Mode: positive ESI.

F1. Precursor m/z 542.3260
95.0854 -> I=22 (C7H11+);
107.0490 -> I=100 (C7H7O+);
107.0854 -> I=27 (C8H11+);
109.1011 -> I=19 (C8H13+);
119.0854 -> I=32 (C9H11+);
121.1010 -> I=18;
133.1010 -> I=46 (C10H13+);
135.1167 -> I=50 (C10H15+);
147.1166 -> I=34 (C11H15+);
159.1165 -> I=18 (C12H15+);
171.1166 -> I=25 (C13H15+);
173.1322 -> I=24 (C13H17+);
175.1479 -> I=18 (C13H19+);
185.1322 -> I=26 (C14H17+);
187.1479 -> I=25 (C14H19+);
225.1633 -> I=18 (C17H21+);
295.2414 -> I=70 (C22H31+);
305.2257 -> I=33 (C23H29+);
323.2363 -> I=63 (C23H31O+);
343.2048 -> I=28 (C25H27O+ loss of C10H17NO3);
371.1997 -> I=40 (C26H27O2+ loss of C9H17NO2);
542.3252 -> I=71 (C35H44NO4+ (precursor))
Assignment: Tentative composition C35H44NO4+. Estimated probability 0.81. tR 502 s.

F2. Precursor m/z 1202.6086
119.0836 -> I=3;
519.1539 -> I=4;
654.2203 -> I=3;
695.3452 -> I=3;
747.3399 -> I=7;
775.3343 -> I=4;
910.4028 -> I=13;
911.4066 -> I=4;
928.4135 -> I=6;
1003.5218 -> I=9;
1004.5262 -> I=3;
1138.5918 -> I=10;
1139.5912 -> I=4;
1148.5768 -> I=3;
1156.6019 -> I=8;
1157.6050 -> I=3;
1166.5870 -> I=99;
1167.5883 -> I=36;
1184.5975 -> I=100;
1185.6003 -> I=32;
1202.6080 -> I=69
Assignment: Neutral losses: H2O to 1184.5975, 2 H2O to 1166.5870. tR 502 s.

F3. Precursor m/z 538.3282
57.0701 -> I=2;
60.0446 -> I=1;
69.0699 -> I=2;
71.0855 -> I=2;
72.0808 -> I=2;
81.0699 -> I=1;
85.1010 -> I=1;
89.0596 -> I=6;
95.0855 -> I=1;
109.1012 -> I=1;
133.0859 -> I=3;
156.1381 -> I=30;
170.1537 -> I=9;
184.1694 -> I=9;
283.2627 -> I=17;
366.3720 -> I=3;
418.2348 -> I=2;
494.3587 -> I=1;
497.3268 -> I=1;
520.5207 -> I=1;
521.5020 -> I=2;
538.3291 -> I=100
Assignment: Formula candidates: C29H49NO6P+ 0.63. Top candidate: [M+H]+ of C29H48NO6P. Under C29H49NO6P+: fragments: 418.2348 C20H37NO6P+, 283.2627 C18H35O2+, 184.1694 C11H22NO+, 170.1537 C10H20NO+, 156.1381 C9H18NO+, 95.0855 C7H11+, 85.1010 C6H13+, 81.0699 C6H9+, 72.0808 C4H10N+, 71.0855 C5H11+, 69.0699 C5H9+, 57.0701 C4H9+. tR 504 s.

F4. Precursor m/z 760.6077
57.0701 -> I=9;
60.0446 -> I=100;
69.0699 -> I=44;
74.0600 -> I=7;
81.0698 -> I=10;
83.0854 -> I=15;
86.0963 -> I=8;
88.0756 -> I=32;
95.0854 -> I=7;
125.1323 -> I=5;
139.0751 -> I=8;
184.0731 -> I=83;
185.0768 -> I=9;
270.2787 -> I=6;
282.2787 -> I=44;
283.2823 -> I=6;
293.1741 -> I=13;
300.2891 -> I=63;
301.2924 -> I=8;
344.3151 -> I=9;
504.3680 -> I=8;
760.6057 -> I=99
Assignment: By mass alone: 125.1323 C9H17+, 95.0854 C7H11+, 88.0756 C4H10NO+, 86.0963 C5H12N+, 83.0854 C6H11+, 81.0698 C6H9+, 74.0600 C3H8NO+, 69.0699 C5H9+, 60.0446 C2H6NO+, 57.0701 C4H9+. tR 504 s.

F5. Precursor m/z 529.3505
69.0699 -> I=5 (C5H9+);
95.0854 -> I=4 (C7H11+);
107.0490 -> I=13 (C7H7O+);
107.0853 -> I=4 (C8H11+);
109.1011 -> I=4 (C8H13+);
111.0802 -> I=7 (C7H11O+);
119.0854 -> I=10 (C9H11+);
121.1010 -> I=4;
133.1010 -> I=6 (C10H13+);
135.1166 -> I=4 (C10H15+);
141.0544 -> I=15 (C7H9O3+);
147.1167 -> I=5 (C11H15+);
174.1036 -> I=4;
181.0857 -> I=6 (C10H13O3+);
205.1221 -> I=5 (C13H17O2+);
208.1090 -> I=6;
209.1167 -> I=10 (C12H17O3+);
229.1946 -> I=4;
233.1168 -> I=18 (C14H17O3+);
251.1273 -> I=100 (C14H19O4+);
252.1307 -> I=6;
255.1741 -> I=4
Assignment: Tentative composition C32H49O6+. Another ion of the same compound would help confirm this. Estimated probability 0.53. tR 510 s.

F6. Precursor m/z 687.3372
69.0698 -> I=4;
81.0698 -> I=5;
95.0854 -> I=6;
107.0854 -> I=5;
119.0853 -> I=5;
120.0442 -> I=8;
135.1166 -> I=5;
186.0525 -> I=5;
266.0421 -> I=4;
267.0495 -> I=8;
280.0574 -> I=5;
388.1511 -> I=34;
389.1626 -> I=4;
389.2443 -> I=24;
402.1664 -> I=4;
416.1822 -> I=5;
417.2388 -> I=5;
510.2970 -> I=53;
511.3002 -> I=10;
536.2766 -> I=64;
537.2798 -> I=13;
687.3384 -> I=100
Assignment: By mass alone: 135.1166 C10H15+, 119.0853 C9H11+, 107.0854 C8H11+, 95.0854 C7H11+, 81.0698 C6H9+, 69.0698 C5H9+. Formula candidates: C38H47N4O8+ 0.09. tR 510 s.

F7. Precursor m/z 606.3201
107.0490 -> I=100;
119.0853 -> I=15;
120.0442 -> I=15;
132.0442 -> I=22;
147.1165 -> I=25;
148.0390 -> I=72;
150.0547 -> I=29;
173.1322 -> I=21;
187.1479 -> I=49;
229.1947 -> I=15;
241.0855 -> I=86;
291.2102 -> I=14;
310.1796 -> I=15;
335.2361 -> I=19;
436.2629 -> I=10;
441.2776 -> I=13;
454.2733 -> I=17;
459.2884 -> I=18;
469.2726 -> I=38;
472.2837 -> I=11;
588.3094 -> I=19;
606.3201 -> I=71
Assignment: Neutral losses: H2O to 588.3094. Formula candidates: C39H44NO5+ 0.78; C31H48N3O7S+ 0.09. Under C39H44NO5+: peaks explained: 588.3094 C39H42NO4+, 472.2837 C31H38NO3+, 469.2726 C32H37O3+, 459.2884 C31H39O3+, 454.2733 C31H36NO2+, 441.2776 C31H37O2+, 436.2629 C31H34NO+, 335.2361 C24H31O+, 310.1796 C20H24NO2+, 291.2102 C22H27+, 241.0855 C15H13O3+, 229.1947 C17H25+, 187.1479 C14H19+, 173.1322 C13H17+, 150.0547 C8H8NO2+, 148.0390 C8H6NO2+, 147.1165 C11H15+, 132.0442 C8H6NO+, 120.0442 C7H6NO+, 119.0853 C9H11+, 107.0490 C7H7O+. tR 514 s.

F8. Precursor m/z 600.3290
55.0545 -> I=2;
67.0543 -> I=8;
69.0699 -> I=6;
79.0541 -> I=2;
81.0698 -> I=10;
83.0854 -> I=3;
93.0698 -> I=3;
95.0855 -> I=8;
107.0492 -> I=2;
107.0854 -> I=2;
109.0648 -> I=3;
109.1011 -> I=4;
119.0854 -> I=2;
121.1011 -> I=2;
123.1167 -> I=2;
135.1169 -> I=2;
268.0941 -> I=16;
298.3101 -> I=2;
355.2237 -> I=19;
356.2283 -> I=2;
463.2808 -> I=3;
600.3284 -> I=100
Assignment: Formula candidates: C30H51NO9P+ 0.66. Under C30H51NO9P+: assigned ions: 463.2808 C23H44O7P+, 355.2237 C16H36O6P+, 298.3101 C19H40NO+, 268.0941 C9H19NO6P+, 135.1169 C10H15+, 123.1167 C9H15+, 119.0854 C9H11+, 109.1011 C8H13+, 109.0648 C7H9O+, 107.0854 C8H11+, 107.0492 C7H7O+, 95.0855 C7H11+, 93.0698 C7H9+, 83.0854 C6H11+, 81.0698 C6H9+, 79.0541 C6H7+, 69.0699 C5H9+, 67.0543 C5H7+, 55.0545 C4H7+. tR 515 s.

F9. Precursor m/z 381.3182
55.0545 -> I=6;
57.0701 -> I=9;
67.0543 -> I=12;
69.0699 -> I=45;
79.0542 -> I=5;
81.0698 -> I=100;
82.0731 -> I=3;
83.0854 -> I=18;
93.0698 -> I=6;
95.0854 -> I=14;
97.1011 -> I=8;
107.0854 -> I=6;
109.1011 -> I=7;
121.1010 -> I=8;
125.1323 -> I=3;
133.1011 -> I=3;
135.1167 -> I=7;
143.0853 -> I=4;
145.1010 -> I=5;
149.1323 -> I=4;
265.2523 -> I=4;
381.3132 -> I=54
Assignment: Formula candidates: C24H45OS+ 0.68. Under C24H45OS+: fragments: 149.1323 C11H17+, 145.1010 C11H13+, 135.1167 C10H15+, 109.1011 C8H13+, 107.0854 C8H11+, 97.1011 C7H13+, 95.0854 C7H11+, 93.0698 C7H9+, 83.0854 C6H11+, 81.0698 C6H9+, 79.0542 C6H7+, 69.0699 C5H9+, 67.0543 C5H7+, 57.0701 C4H9+, 55.0545 C4H7+. tR 518 s.

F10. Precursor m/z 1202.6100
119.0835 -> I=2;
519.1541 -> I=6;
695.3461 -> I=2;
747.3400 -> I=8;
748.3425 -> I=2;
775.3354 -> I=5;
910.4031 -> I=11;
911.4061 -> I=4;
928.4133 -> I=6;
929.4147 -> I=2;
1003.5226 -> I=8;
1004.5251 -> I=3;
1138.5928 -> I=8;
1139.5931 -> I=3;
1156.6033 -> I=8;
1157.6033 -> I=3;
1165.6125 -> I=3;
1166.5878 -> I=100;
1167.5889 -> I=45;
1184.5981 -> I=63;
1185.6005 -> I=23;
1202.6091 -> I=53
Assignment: Neutral losses: H2O to 1184.5981, 2 H2O to 1166.5878. tR 523 s.

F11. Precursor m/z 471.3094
67.0543 -> I=2;
68.9971 -> I=2;
69.0699 -> I=4;
81.0698 -> I=3;
95.0854 -> I=3;
105.0697 -> I=4;
133.0645 -> I=5 (C9H9O+);
137.0959 -> I=5 (C9H13O+);
151.0751 -> I=20 (C9H11O2+);
161.0594 -> I=6 (C10H9O2+);
165.0907 -> I=46 (C10H13O2+);
166.0939 -> I=3;
175.0751 -> I=10 (C11H11O2+);
179.0699 -> I=2;
193.0856 -> I=100 (C11H13O3+);
194.0890 -> I=7;
429.2750 -> I=11;
430.2785 -> I=6;
431.2896 -> I=3
Assignment: Tentative composition C29H43O5+. Estimated probability 0.82. tR 525 s.

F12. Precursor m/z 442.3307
57.0701 -> I=15 (C4H9+);
60.0445 -> I=100 (C2H6NO+);
69.0699 -> I=60 (C5H9+);
81.0698 -> I=31 (C6H9+);
83.0854 -> I=23 (C6H11+);
95.0854 -> I=19 (C7H11+);
96.0806 -> I=12 (C6H10N+);
97.0647 -> I=15 (C6H9O+);
107.0853 -> I=11 (C8H11+);
108.0806 -> I=41 (C7H10N+);
109.0646 -> I=12 (C7H9O+);
109.1010 -> I=12 (C8H13+);
168.1016 -> I=15 (C9H14NO2+);
186.1850 -> I=46 (C11H24NO+);
196.0966 -> I=11 (C10H14NO3+);
222.1122 -> I=14 (C12H16NO3+);
282.2786 -> I=39 (C18H36NO+ loss of C10H8O2);
300.2890 -> I=54 (C18H38NO2+ loss of C10H6O);
380.3877 -> I=32;
381.3908 -> I=12;
382.3102 -> I=11 (C26H40NO+ loss of C2H4O2);
442.3303 -> I=92 (C28H44NO3+ (precursor))
Assignment: Tentative composition C28H44NO3+. Estimated probability 0.86. tR 526 s.

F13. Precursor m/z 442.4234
57.0701 -> I=11 (C4H9+);
60.0446 -> I=100 (C2H6NO+);
69.0699 -> I=47 (C5H9+);
81.0698 -> I=21 (C6H9+);
83.0854 -> I=17 (C6H11+);
95.0854 -> I=14 (C7H11+);
97.0647 -> I=8 (C6H9O+);
107.0854 -> I=9 (C8H11+);
108.0806 -> I=22 (C7H10N+);
109.0646 -> I=7 (C7H9O+);
109.1011 -> I=10 (C8H13+);
123.1166 -> I=6 (C9H15+);
133.1010 -> I=7 (C10H13+);
168.1017 -> I=7;
186.1850 -> I=43 (C11H24NO+);
196.0966 -> I=7;
222.1120 -> I=9;
282.2787 -> I=38 (C18H36NO+ loss of C9H20O2);
300.2892 -> I=54 (C18H38NO2+ loss of C9H18O);
380.3878 -> I=38 (C25H50NO+ loss of C2H6O2);
381.3912 -> I=16;
442.4258 -> I=46 (C27H56NO3+ (precursor))
Assignment: Tentative composition C27H56NO3+. Estimated probability 0.85. tR 527 s.

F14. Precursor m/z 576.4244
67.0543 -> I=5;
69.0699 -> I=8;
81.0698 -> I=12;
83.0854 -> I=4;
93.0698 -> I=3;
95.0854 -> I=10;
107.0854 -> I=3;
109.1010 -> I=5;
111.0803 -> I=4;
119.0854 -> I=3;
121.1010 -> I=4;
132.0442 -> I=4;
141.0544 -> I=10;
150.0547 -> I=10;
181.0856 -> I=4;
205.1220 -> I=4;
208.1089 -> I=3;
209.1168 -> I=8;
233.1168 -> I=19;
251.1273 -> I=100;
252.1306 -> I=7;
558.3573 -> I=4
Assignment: Formula candidates: C34H58NO6+ 0.78. Top candidate: [M+NH4]+ of C34H54O6. Under C34H58NO6+: main product ions: 251.1273 C14H19O4+, 233.1168 C14H17O3+, 209.1168 C12H17O3+, 181.0856 C10H13O3+, 150.0547 C8H8NO2+, 141.0544 C7H9O3+, 111.0803 C7H11O+, 109.1010 C8H13+, 95.0854 C7H11+, 81.0698 C6H9+, 69.0699 C5H9+, 67.0543 C5H7+. tR 530 s.

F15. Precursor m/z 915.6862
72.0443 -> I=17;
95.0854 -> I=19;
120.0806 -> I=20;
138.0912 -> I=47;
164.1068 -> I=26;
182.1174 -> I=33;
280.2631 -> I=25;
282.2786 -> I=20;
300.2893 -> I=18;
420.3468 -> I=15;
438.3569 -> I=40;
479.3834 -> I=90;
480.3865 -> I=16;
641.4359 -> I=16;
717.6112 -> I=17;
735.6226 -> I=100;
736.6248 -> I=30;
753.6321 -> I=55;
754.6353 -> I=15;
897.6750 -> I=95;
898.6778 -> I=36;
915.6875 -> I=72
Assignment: Neutral losses: H2O to 897.6750, C6H10O5 to 753.6321, C6H12O6 to 735.6226. By mass alone: 164.1068 C10H14NO+, 138.0912 C8H12NO+, 120.0806 C8H10N+, 95.0854 C7H11+, 72.0443 C3H6NO+. Possible markers: 120.0806 (phenylalanine immonium). tR 531 s.

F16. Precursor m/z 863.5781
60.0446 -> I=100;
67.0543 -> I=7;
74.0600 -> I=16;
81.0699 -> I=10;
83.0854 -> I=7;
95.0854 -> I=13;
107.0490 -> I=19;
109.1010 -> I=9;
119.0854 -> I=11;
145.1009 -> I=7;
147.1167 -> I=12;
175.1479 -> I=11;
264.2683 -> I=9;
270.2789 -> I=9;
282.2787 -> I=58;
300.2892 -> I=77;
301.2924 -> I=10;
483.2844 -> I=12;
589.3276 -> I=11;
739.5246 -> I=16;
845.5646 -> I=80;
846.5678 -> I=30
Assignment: By mass alone: 147.1167 C11H15+, 145.1009 C11H13+, 119.0854 C9H11+, 109.1010 C8H13+, 107.0490 C7H7O+, 95.0854 C7H11+, 83.0854 C6H11+, 81.0699 C6H9+, 74.0600 C3H8NO+, 67.0543 C5H7+, 60.0446 C2H6NO+. tR 531 s.

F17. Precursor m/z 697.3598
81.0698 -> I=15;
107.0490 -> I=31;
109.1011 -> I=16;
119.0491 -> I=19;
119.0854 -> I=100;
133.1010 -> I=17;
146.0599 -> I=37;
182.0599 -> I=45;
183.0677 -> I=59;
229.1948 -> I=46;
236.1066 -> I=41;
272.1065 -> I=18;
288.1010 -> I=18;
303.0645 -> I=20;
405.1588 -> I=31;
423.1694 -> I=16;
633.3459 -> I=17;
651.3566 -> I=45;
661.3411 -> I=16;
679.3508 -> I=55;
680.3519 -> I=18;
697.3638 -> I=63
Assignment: Neutral losses: H2O to 679.3508. By mass alone: 133.1010 C10H13+, 119.0854 C9H11+, 109.1011 C8H13+, 107.0490 C7H7O+, 81.0698 C6H9+. tR 535 s.

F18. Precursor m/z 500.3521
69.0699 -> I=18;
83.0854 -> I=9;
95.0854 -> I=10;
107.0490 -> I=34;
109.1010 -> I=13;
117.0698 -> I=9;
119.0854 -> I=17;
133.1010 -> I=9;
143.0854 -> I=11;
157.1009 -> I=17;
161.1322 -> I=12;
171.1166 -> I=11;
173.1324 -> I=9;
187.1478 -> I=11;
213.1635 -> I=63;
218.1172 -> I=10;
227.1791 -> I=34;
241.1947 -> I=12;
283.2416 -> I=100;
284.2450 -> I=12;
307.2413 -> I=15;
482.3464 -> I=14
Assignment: Formula candidates: C34H46NO2+ 0.66. Under C34H46NO2+: fragments: 307.2413 C23H31+, 283.2416 C21H31+, 241.1947 C18H25+, 227.1791 C17H23+, 218.1172 C13H16NO2+, 213.1635 C16H21+, 187.1478 C14H19+, 173.1324 C13H17+, 171.1166 C13H15+, 161.1322 C12H17+, 157.1009 C12H13+, 143.0854 C11H11+, 133.1010 C10H13+, 119.0854 C9H11+, 117.0698 C9H9+, 109.1010 C8H13+, 107.0490 C7H7O+, 95.0854 C7H11+, 83.0854 C6H11+, 69.0699 C5H9+. tR 540 s.

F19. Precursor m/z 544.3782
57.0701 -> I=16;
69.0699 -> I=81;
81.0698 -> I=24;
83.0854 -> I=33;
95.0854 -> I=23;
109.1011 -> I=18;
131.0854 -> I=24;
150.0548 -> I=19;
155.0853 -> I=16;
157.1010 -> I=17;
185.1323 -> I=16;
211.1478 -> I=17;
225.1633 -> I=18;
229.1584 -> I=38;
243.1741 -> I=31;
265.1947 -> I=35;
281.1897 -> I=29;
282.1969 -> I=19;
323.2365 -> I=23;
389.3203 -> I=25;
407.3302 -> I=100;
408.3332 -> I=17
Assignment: Formula candidates: C36H50NO3+ 0.77. Under C36H50NO3+: fragment formulas: 407.3302 C29H43O+, 389.3203 C29H41+, 323.2365 C23H31O+, 281.1897 C20H25O+, 265.1947 C20H25+, 243.1741 C17H23O+, 229.1584 C16H21O+, 225.1633 C17H21+, 211.1478 C16H19+, 185.1323 C14H17+, 157.1010 C12H13+, 155.0853 C12H11+, 150.0548 C8H8NO2+, 131.0854 C10H11+, 109.1011 C8H13+, 95.0854 C7H11+, 83.0854 C6H11+, 81.0698 C6H9+, 69.0699 C5H9+, 57.0701 C4H9+. tR 544 s.

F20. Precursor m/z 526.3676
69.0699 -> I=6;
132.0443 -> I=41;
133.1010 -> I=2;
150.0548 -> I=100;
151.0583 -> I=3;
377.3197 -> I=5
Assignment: Formula candidates: C36H48NO2+ 0.84. Under C36H48NO2+: fragment formulas: 377.3197 C28H41+, 150.0548 C8H8NO2+, 132.0443 C8H6NO+, 69.0699 C5H9+. tR 544 s.

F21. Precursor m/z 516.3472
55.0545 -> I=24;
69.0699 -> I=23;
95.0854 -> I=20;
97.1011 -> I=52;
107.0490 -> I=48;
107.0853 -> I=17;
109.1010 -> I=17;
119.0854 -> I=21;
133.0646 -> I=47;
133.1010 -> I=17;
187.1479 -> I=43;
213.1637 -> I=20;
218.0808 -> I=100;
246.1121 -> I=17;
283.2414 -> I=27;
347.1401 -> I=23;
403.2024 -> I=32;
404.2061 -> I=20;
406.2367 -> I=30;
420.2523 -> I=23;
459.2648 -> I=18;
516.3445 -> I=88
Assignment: Formula candidates: C34H46NO3+ 0.82. Under C34H46NO3+: assigned ions: 420.2523 C27H34NO3+, 406.2367 C26H32NO3+, 283.2414 C21H31+, 246.1121 C14H16NO3+, 218.0808 C12H12NO3+, 213.1637 C16H21+, 187.1479 C14H19+, 133.1010 C10H13+, 133.0646 C9H9O+, 119.0854 C9H11+, 109.1010 C8H13+, 107.0853 C8H11+, 107.0490 C7H7O+, 97.1011 C7H13+, 95.0854 C7H11+, 69.0699 C5H9+, 55.0545 C4H7+. tR 545 s.

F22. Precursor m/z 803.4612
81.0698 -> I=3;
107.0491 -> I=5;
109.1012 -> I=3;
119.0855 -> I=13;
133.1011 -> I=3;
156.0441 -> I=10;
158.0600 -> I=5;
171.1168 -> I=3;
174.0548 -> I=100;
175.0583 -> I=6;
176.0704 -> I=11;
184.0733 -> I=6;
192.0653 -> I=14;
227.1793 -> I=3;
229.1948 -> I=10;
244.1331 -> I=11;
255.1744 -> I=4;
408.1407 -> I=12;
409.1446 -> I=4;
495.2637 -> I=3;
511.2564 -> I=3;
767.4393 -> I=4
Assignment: By mass alone: 119.0855 C9H11+, 107.0491 C7H7O+. tR 547 s.

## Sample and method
Organism: Alternaria
Instrument: Q Exactive
Study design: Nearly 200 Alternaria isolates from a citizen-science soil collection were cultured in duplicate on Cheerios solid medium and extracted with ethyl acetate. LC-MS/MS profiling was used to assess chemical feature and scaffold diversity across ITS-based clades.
Time: 3 weeks
Extract: ethyl acetate
Material: fungal culture extract
Method: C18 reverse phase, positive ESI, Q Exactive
Project: Chemical and Genetic Fungal Diversity
Repository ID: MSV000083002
